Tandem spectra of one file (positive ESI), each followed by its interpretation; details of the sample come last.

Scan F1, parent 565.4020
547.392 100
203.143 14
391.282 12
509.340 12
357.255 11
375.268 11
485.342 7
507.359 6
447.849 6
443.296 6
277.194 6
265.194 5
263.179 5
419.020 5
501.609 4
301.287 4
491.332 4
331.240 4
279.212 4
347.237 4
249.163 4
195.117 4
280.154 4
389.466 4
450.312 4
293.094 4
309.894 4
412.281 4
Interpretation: Mass differences fit H2O to 547.392, C4H8 to 509.340. Candidate ion formulas, none certain: C38H54NaO2+ (score 0.13, explains 67%). Elutes at 29.4 min.

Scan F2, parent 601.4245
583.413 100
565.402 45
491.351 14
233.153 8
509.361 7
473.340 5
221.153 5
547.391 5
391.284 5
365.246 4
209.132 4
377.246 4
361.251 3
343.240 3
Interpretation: Ion formula probably C40H57O4+. Elutes at 29.5 min.

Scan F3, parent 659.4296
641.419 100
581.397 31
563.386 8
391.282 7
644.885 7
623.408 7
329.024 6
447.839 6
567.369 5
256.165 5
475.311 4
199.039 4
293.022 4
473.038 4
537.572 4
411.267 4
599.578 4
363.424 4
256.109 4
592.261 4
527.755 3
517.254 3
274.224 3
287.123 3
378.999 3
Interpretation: [M+H]+ of C42H58O6, probably Fucoxanthin, CC(=O)OC1CC(C)(C)C(=C=CC(C)=CC=CC(C)=CC=CC=C(C)C=CC=C(C)C(=O)CC23OC2(C)CC(O)CC3(C)C)C(C)(O)C1. Elutes at 29.5 min.
Peak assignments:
m/z 641.419 C42H57O5+ loss of H2O
m/z 623.408 C42H55O4+ loss of 2 H2O
m/z 581.397 C40H53O3+ loss of C2H6O3
m/z 567.369 C35H51O6+ loss of C7H8
m/z 199.039 C12H7O3+
Possible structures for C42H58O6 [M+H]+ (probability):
Fucoxanthin, CC(=O)OC1CC(C)(C)C(=C=CC(C)=CC=CC(C)=CC=CC=C(C)C=CC=C(C)C(=O)CC23OC2(C)CC(O)CC3(C)C)C(C)(O)C1 0.89
something else 0.11

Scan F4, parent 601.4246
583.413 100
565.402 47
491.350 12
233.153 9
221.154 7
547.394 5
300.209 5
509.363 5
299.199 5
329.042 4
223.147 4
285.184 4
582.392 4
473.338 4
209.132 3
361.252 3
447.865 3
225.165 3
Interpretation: Ion formula probably C40H57O4+. Elutes at 29.6 min.

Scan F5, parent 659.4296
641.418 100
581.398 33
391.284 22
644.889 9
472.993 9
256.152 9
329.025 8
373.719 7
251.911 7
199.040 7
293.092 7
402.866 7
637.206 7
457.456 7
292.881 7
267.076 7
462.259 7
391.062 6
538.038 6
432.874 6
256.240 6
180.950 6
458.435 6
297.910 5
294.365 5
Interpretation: [M+H]+ of C42H58O6; best candidate, uncertain: Fucoxanthin, CC(=O)OC1CC(C)(C)C(=C=CC(C)=CC=CC(C)=CC=CC=C(C)C=CC=C(C)C(=O)CC23OC2(C)CC(O)CC3(C)C)C(C)(O)C1. Class: Prenol lipids. This scan alone may not settle the call. Elutes at 29.7 min.
Peak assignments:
m/z 641.418 C42H57O5+ loss of H2O
m/z 581.398 C40H53O3+ loss of C2H6O3
m/z 391.284 C24H39O4+
Possible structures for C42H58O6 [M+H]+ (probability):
Fucoxanthin, CC(=O)OC1CC(C)(C)C(=C=CC(C)=CC=CC(C)=CC=CC=C(C)C=CC=C(C)C(=O)CC23OC2(C)CC(O)CC3(C)C)C(C)(O)C1 0.64
CC(=O)OC1CC(O)C(=C=C(C)C(C)=CC=CC(C)=CC=CC=C(C)C=CC=C(C)C(=O)CC23OC2(C)CC(O)CC3(C)C)C(C)(C)C1 0.03
CC(=O)OC1CC(C)(C)C(=CCC(C)=CC=CC(C)=CC=CC=C(C)C=CC=C(C)C(=O)CC23OC2(C)CC(O)CC32CC2)C(C)(O)C1 0.03
something else 0.30

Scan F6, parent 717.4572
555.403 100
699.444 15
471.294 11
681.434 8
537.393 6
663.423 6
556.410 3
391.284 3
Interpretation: Mass differences fit C6H10O5 to 555.403. Candidate ion formulas, none certain: C40H62N4NaO6+ (score 0.09, explains 77%). Elutes at 29.9 min.

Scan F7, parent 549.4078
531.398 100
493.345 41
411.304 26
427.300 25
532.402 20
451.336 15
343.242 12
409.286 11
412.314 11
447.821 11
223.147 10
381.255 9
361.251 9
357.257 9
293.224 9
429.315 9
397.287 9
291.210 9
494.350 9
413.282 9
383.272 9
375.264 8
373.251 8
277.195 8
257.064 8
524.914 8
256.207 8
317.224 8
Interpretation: Mass differences fit H2O to 531.398, C4H8 to 493.345. Elutes at 30.0 min.

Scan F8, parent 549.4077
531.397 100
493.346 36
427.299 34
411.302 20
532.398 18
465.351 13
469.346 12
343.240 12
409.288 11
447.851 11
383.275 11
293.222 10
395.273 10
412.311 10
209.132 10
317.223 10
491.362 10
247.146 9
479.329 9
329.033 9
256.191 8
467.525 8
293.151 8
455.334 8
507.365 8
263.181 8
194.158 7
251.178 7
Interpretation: Mass differences fit H2O to 531.397, C4H8 to 493.346. Elutes at 30.1 min.

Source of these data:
Sample origin: Cladophora sp.
Instrument: LTQ Orbitrap
Material: seaweed tissue extract
Extract: ethyl acetate
Dataset: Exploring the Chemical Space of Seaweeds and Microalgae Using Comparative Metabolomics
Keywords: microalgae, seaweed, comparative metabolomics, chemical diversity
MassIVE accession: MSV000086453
